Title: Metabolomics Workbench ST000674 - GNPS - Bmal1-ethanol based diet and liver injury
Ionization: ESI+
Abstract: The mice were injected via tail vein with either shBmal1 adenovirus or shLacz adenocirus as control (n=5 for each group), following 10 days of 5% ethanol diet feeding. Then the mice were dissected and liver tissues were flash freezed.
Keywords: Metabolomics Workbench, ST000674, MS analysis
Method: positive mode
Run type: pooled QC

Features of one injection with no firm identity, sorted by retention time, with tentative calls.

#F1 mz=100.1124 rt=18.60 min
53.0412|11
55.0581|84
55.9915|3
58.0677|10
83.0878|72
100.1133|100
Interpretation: Ion formula C6H14N+; adduct and structure open.

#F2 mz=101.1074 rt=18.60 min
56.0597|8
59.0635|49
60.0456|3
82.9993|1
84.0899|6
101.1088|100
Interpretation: Tentative composition C5H13N2+. Possibly formed in the source.

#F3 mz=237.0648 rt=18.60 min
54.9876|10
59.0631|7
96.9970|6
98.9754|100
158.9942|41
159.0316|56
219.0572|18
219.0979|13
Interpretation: Reads as metal adduct ion.

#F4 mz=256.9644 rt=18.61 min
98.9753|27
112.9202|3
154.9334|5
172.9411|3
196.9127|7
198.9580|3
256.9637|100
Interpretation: Reads as inorganic or metal-containing ion.

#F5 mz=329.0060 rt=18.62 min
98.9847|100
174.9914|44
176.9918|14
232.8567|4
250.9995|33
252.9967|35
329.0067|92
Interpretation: Tentative composition C9H19Cl3O4P+. The selected precursor is its M+2 isotope peak.

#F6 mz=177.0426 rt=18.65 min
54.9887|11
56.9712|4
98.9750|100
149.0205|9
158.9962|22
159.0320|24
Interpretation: Reads as metal adduct ion.

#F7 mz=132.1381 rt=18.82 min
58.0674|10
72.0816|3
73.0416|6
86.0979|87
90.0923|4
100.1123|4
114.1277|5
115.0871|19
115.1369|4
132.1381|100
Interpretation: Tentative composition C7H18NO+. The call may need more than this one scan.

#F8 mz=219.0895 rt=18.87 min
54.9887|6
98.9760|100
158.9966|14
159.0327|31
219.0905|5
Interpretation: Reads as metal adduct ion.

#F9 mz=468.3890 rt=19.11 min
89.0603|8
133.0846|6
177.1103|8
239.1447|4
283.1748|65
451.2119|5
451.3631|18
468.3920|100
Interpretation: Tentatively Hexaethylene glycol monododecyl ether, CCCCCCCCCCCCOCCOCCOCCOCCOCCOCCO or a related isomer (C24H50O7, [M+NH4]+). Class: Organooxygen compounds.
Fragment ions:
  468.3920 precursor
  451.3631 C24H51O7+ (loss of NH3)
  283.1748 C12H27O7+
Ranked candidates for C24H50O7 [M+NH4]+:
  Hexaethylene glycol monododecyl ether, CCCCCCCCCCCCOCCOCCOCCOCCOCCOCCO: 0.27
  CCCCCCCCCCC(C)OCCOCCOCCOCCOCCOCCO (in silico): 0.04
  CCCCCCCC(CCCC)OCCOCCOCCOCCOCCOCCO: 0.03
  other: 0.66

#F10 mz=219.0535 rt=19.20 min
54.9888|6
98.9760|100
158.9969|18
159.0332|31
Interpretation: Reads as metal adduct ion.

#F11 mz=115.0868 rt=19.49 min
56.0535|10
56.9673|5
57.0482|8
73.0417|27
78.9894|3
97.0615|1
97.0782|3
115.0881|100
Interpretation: Ion C5H11N2O+, likely [M+H]+ of C5H10N2O; structure open.

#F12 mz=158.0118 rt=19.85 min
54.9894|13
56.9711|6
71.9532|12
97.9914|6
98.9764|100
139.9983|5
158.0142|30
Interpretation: Reads as inorganic or metal-containing ion.

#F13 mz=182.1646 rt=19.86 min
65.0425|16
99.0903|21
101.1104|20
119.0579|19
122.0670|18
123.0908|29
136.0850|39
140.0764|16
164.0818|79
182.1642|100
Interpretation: Tentative composition C10H20N3+. This scan alone may not settle the call.

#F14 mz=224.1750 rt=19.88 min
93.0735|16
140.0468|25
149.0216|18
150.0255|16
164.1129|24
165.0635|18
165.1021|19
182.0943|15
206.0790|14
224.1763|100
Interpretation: Losses from the precursor: C3H9N to 165.1021.
